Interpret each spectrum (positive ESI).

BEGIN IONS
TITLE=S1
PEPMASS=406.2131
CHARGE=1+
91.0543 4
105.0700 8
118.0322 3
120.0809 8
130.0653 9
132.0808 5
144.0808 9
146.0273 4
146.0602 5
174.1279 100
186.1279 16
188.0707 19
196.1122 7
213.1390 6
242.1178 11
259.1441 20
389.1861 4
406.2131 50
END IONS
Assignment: Ion C24H28N3O3+, likely [M+H]+ of C24H27N3O3; structure open. Likely class: Carboxylic acids and derivatives. Confidence 0.84. tR 3.9 min.
Peaks: m/z 406.2131 C24H28N3O3+ precursor; m/z 259.1441 C15H19N2O2+; m/z 242.1178 C15H16NO2+; m/z 213.1390 C14H17N2+; m/z 196.1122 C14H14N+; m/z 188.0707 C11H10NO2+; m/z 186.1279 C13H16N+; m/z 174.1279 C12H16N+; m/z 146.0602 C9H8NO+; m/z 144.0808 C10H10N+; m/z 132.0808 C9H10N+; m/z 130.0653 C9H8N+; m/z 120.0809 C8H10N+; m/z 105.0700 C8H9+

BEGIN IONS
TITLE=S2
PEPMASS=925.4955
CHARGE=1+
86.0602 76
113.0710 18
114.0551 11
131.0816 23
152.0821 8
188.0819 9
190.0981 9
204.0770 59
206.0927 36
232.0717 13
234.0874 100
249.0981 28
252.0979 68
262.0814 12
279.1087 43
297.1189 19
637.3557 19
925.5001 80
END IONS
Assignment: By mass alone: 131.0816 C5H11N2O2+, 114.0551 C5H8NO2+, 113.0710 C5H9N2O+, 86.0602 C4H8NO+. tR 3.9 min.

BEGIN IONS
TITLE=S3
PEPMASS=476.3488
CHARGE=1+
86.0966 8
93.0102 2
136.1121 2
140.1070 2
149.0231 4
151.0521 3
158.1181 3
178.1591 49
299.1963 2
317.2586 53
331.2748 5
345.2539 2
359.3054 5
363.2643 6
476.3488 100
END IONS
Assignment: By mass alone: 158.1181 C8H16NO2+, 86.0966 C5H12N+. Candidate ion formulas, none certain: C27H46N3O4+, score 0.37. tR 3.9 min.

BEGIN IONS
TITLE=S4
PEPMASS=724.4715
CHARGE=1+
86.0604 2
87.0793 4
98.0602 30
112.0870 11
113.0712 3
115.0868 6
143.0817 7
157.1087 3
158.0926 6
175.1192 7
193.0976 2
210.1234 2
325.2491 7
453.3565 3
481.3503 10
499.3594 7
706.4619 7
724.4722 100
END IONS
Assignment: Losses from the precursor: H2O to 706.4619. By mass alone: 143.0817 C6H11N2O2+, 115.0868 C5H11N2O+, 113.0712 C5H9N2O+, 86.0604 C4H8NO+. Candidate ion formulas, none certain: C40H60F2N7O3+, score 0.49; C43H59FN7O2+, score 0.49. tR 3.9 min.

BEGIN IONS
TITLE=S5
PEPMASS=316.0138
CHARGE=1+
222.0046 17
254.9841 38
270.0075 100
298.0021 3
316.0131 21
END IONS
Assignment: Losses from the precursor: CH2O2 to 270.0075. Candidate ion formulas, none certain: C11H12NO6P2+, score 0.16. tR 4.0 min.

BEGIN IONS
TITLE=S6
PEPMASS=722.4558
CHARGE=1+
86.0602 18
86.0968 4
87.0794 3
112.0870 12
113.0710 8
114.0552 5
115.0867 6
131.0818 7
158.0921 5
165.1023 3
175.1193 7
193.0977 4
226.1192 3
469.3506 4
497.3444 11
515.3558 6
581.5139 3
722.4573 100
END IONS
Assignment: By mass alone: 158.0921 C6H12N3O2+, 115.0867 C5H11N2O+, 114.0552 C5H8NO2+, 113.0710 C5H9N2O+, 86.0968 C5H12N+, 86.0602 C4H8NO+. Possible markers: 86.0968 (leucine or isoleucine immonium). tR 4.0 min.

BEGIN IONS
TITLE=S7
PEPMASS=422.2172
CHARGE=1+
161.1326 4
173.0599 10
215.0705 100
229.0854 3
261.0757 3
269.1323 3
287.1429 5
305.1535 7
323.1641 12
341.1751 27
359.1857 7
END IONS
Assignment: Ion formula probably C22H32NO7+. Confidence 0.89. tR 4.0 min.
Peaks: m/z 359.1857 C21H27O5+ loss of CH5NO2; m/z 341.1751 C21H25O4+ loss of CH7NO3; m/z 323.1641 C21H23O3+ loss of CH9NO4; m/z 305.1535 C21H21O2+; m/z 287.1429 C21H19O+; m/z 215.0705 C13H11O3+; m/z 173.0599 C11H9O2+

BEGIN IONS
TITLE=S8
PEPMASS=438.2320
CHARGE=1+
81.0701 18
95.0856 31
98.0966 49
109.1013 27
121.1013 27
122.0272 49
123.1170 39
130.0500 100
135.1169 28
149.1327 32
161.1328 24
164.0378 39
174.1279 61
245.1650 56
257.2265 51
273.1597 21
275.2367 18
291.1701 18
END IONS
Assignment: By mass alone: 174.1279 C12H16N+, 161.1328 C12H17+, 149.1327 C11H17+, 135.1169 C10H15+, 130.0500 C5H8NO3+, 123.1170 C9H15+, 121.1013 C9H13+, 109.1013 C8H13+, 98.0966 C6H12N+, 95.0856 C7H11+, 81.0701 C6H9+. tR 4.0 min.

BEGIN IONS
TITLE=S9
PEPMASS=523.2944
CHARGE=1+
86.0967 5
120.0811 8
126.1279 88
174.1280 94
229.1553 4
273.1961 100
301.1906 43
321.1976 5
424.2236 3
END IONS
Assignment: By mass alone: 174.1280 C12H16N+, 126.1279 C8H16N+, 120.0811 C8H10N+. tR 4.0 min.

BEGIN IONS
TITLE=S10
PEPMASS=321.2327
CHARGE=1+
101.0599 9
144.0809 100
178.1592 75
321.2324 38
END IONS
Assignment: Ion C22H29N2+, likely [M+H]+ of C22H28N2; structure open. Confidence 0.78. tR 4.0 min.
Chance of each structure for C22H28N2 [M+H]+: 7% CN(Cc1ccc(C(C)(C)C)cc1)Cc1cccc2c1ccn2C; 4% CN(Cc1ccc(C(C)(C)C)cc1)Cc1cccc2ccn(C)c12; 89% not listed
Peaks: m/z 321.2324 C22H29N2+ precursor; m/z 178.1592 C12H20N+; m/z 144.0809 C10H10N+

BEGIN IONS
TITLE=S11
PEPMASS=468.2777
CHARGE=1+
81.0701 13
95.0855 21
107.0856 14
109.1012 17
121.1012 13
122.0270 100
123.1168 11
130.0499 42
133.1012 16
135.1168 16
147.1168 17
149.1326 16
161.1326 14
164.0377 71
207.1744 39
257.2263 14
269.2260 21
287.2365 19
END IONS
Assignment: Ion C25H42NO5S+, likely [M+H]+ of C25H41NO5S; structure open. Confidence 0.78. tR 4.0 min.
Peaks: m/z 287.2365 C20H31O+; m/z 269.2260 C20H29+; m/z 257.2263 C19H29+; m/z 207.1744 C14H23O+; m/z 164.0377 C5H10NO3S+; m/z 161.1326 C12H17+; m/z 149.1326 C11H17+; m/z 147.1168 C11H15+; m/z 135.1168 C10H15+; m/z 133.1012 C10H13+; m/z 130.0499 C5H8NO3+; m/z 123.1168 C9H15+; m/z 122.0270 C3H8NO2S+; m/z 121.1012 C9H13+; m/z 109.1012 C8H13+; m/z 107.0856 C8H11+; m/z 95.0855 C7H11+; m/z 81.0701 C6H9+

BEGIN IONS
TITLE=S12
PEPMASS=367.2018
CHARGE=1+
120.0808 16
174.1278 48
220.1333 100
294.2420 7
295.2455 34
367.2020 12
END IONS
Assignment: By mass alone: 174.1278 C12H16N+, 120.0808 C8H10N+. Possible markers: 120.0808 (phenylalanine immonium). tR 4.0 min.

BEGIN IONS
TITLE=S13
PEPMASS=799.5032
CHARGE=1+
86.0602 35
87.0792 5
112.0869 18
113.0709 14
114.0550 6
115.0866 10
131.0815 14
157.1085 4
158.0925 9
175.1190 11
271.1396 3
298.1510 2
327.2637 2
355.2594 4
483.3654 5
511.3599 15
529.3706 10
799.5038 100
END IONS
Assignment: Ion C36H67N10O10+, likely [M+H]+ of C36H66N10O10; structure open. Likely class: Carboxylic acids and derivatives. Confidence 0.86. tR 4.0 min.
Chance of each structure for C36H66N10O10 [M+H]+: 7% CCCCCCCCCCCCC(=O)NC(CCCN(O)C=O)C(=O)NC(CCCNC(=N)N)C(=O)N(O)CCCC1NC(=O)C(CCCN(O)C=O)NC1=O (in silico); 5% CC(C)CCCCCCCCCC(=O)NC(CCCN(O)C=O)C(=O)NC(CCCNC(=N)N)C(=O)N(O)CCCC1NC(=O)C(CCCN(O)C=O)NC1=O (in silico); 3% CCC(C)CCCCCCCCC(=O)NC(CCCN(O)C=O)C(=O)NC(CCCNC(=N)N)C(=O)N(O)CCCC1NC(=O)C(CCCN(O)C=O)NC1=O (in silico); 85% not listed
Peaks: m/z 799.5038 C36H67N10O10+ precursor; m/z 175.1190 C6H15N4O2+; m/z 158.0925 C6H12N3O2+; m/z 157.1085 C6H13N4O+; m/z 131.0815 C5H11N2O2+; m/z 115.0866 C5H11N2O+; m/z 114.0550 C5H8NO2+; m/z 113.0709 C5H9N2O+; m/z 112.0869 C5H10N3+; m/z 86.0602 C4H8NO+

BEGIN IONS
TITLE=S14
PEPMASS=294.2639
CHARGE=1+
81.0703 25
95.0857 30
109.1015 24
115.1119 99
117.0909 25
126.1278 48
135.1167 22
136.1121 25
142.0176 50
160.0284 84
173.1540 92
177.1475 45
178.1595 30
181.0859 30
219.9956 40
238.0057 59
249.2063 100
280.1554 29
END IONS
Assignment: Composition C15H36NO4+; not identified further. A better scan would help confirm this. Confidence 0.94. tR 4.0 min.
Peaks: m/z 249.2063 C13H29O4+ loss of C2H7N; m/z 178.1595 C12H20N+; m/z 135.1167 C10H15+; m/z 117.0909 C6H13O2+; m/z 115.1119 C7H15O+; m/z 109.1015 C8H13+; m/z 95.0857 C7H11+; m/z 81.0703 C6H9+

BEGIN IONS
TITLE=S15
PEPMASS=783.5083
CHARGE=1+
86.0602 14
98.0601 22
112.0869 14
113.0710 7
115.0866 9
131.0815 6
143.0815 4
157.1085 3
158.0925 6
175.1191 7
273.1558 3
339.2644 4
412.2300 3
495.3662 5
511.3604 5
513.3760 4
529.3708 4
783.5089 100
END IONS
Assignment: Ion C36H67N10O9+, likely [M+H]+ of C36H66N10O9; structure open. Likely class: Carboxylic acids and derivatives. Confidence 0.86. tR 4.0 min.
Peaks: m/z 783.5089 C36H67N10O9+ precursor; m/z 339.2644 C19H35N2O3+; m/z 175.1191 C6H15N4O2+; m/z 158.0925 C6H12N3O2+; m/z 157.1085 C6H13N4O+; m/z 143.0815 C6H11N2O2+; m/z 131.0815 C5H11N2O2+; m/z 115.0866 C5H11N2O+; m/z 113.0710 C5H9N2O+; m/z 112.0869 C5H10N3+; m/z 98.0601 C5H8NO+; m/z 86.0602 C4H8NO+

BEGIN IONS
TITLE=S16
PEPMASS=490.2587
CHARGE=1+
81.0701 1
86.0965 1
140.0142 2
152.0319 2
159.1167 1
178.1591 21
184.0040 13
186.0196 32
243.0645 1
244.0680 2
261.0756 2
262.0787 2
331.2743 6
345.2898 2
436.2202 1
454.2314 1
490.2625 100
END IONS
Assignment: Ion C25H41NNaO5S+, likely [M+Na]+ of C25H41NO5S; structure open. A better scan would help confirm this. Confidence 0.85. tR 4.0 min.
Chance of each structure for C25H41NO5S [M+Na]+: 25% Cyslabdan, C=CC(C)=CCC1C2(C)CCCC(C)(C)C2CC(O)C1(O)CSCC(NC(C)=O)C(=O)O; 75% not listed
Peaks: m/z 490.2625 C25H41NNaO5S+ precursor; m/z 243.0645 C14H11O4+; m/z 178.1591 C12H20N+; m/z 159.1167 C12H15+; m/z 152.0319 C5H7NNaO3+; m/z 140.0142 C4H7NNaOS+; m/z 86.0965 C5H12N+; m/z 81.0701 C6H9+

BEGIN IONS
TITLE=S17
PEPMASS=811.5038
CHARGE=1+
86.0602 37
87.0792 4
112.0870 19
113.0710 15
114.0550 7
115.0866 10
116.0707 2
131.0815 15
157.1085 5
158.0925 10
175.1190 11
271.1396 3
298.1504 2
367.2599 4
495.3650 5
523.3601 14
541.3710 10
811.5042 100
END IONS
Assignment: By mass alone: 131.0815 C5H11N2O2+, 116.0707 C5H10NO2+, 115.0866 C5H11N2O+, 114.0550 C5H8NO2+, 113.0710 C5H9N2O+, 86.0602 C4H8NO+. tR 4.0 min.

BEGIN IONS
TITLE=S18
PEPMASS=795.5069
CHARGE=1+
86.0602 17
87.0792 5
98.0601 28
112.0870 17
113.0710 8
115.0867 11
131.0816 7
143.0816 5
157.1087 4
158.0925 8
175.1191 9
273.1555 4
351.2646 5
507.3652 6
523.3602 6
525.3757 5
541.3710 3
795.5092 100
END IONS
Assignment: By mass alone: 143.0816 C6H11N2O2+, 131.0816 C5H11N2O2+, 115.0867 C5H11N2O+, 113.0710 C5H9N2O+, 86.0602 C4H8NO+. tR 4.0 min.

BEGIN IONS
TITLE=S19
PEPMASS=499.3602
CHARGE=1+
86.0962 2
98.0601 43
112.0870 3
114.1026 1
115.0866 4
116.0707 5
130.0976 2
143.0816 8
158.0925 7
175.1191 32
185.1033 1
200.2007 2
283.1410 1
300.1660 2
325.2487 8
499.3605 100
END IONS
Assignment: Ion formula probably C24H47N6O5+. Confidence 0.63. tR 4.0 min.
Peaks: m/z 499.3605 C24H47N6O5+ precursor; m/z 325.2487 C18H33N2O3+; m/z 200.2007 C12H26NO+; m/z 175.1191 C6H15N4O2+; m/z 158.0925 C6H12N3O2+; m/z 143.0816 C6H11N2O2+; m/z 130.0976 C5H12N3O+; m/z 116.0707 C5H10NO2+; m/z 115.0866 C5H11N2O+; m/z 112.0870 C5H10N3+; m/z 98.0601 C5H8NO+

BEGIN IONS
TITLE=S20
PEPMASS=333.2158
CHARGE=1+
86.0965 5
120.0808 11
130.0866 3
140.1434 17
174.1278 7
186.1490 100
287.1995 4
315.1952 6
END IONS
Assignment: By mass alone: 174.1278 C12H16N+, 140.1434 C9H18N+, 120.0808 C8H10N+. Candidate ion formulas, none certain: C19H29N2O3+, score 0.33. tR 4.0 min.

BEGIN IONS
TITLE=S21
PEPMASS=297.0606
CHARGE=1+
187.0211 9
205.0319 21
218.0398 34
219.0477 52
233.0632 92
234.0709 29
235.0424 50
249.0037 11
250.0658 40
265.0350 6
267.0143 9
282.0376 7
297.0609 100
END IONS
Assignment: Ion formula probably C14H17O3S2+. Confidence 0.67. tR 4.0 min.
Peaks: m/z 297.0609 C14H17O3S2+ precursor; m/z 267.0143 C12H11O3S2+ loss of C2H6; m/z 265.0350 C13H13O2S2+ loss of CH4O; m/z 250.0658 C13H14O3S+•; m/z 249.0037 C12H9O2S2+ loss of C2H8O; m/z 235.0424 C12H11O3S+ loss of C2H6S; m/z 234.0709 C13H14O2S+•; m/z 233.0632 C13H13O2S+ loss of CH4OS; m/z 219.0477 C12H11O2S+ loss of C2H6OS; m/z 218.0398 C12H10O2S+•; m/z 205.0319 C11H9O2S+ loss of C3H8OS; m/z 187.0211 C11H7OS+

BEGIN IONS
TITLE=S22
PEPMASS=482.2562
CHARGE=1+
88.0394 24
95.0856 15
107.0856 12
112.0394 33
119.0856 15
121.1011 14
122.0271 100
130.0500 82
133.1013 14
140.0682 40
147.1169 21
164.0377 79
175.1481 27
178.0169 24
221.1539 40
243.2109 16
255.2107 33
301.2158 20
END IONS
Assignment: By mass alone: 147.1169 C11H15+, 133.1013 C10H13+, 130.0500 C5H8NO3+, 121.1011 C9H13+, 119.0856 C9H11+, 112.0394 C5H6NO2+, 107.0856 C8H11+, 95.0856 C7H11+, 88.0394 C3H6NO2+. Candidate ion formulas, none certain: C25H40NO6S+, score 0.39. tR 4.1 min.

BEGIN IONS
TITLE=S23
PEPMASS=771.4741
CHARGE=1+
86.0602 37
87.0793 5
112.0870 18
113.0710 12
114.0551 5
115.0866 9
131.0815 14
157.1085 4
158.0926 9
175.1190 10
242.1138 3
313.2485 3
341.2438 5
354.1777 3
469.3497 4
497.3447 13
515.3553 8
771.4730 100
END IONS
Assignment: Ion formula probably C34H63N10O10+. Confidence 0.79. tR 4.1 min.
Peaks: m/z 771.4730 C34H63N10O10+ precursor; m/z 313.2485 C17H33N2O3+; m/z 175.1190 C6H15N4O2+; m/z 158.0926 C6H12N3O2+; m/z 157.1085 C6H13N4O+; m/z 131.0815 C5H11N2O2+; m/z 115.0866 C5H11N2O+; m/z 114.0551 C5H8NO2+; m/z 113.0710 C5H9N2O+; m/z 112.0870 C5H10N3+; m/z 86.0602 C4H8NO+

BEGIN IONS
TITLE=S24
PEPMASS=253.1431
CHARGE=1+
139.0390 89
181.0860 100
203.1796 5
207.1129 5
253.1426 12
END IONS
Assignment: Ion formula probably C14H21O4+. Confidence 0.90. tR 4.1 min.
Peaks: m/z 253.1426 C14H21O4+ precursor; m/z 181.0860 C10H13O3+ loss of C4H8O; m/z 139.0390 C7H7O3+

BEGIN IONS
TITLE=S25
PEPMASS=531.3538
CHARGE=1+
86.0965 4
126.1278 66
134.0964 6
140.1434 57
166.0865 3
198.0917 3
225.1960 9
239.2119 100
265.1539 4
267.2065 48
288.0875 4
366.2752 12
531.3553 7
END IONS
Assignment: Ion C29H47N4O5+, likely [M+H]+ of C29H46N4O5; structure open. Confidence 0.77. tR 4.1 min.
Peaks: m/z 531.3553 C29H47N4O5+ precursor; m/z 366.2752 C20H36N3O3+; m/z 288.0875 C15H14NO5+; m/z 267.2065 C15H27N2O2+; m/z 239.2119 C14H27N2O+; m/z 225.1960 C13H25N2O+; m/z 140.1434 C9H18N+; m/z 134.0964 C9H12N+; m/z 126.1278 C8H16N+; m/z 86.0965 C5H12N+

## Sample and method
Source: Amycolatopsis
Acquired on: Q-Exactive
Preparation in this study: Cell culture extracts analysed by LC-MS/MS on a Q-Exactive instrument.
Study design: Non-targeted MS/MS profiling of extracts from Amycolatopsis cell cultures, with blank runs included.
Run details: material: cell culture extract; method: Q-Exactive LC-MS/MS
Data set: Amycolatopsis Extracts
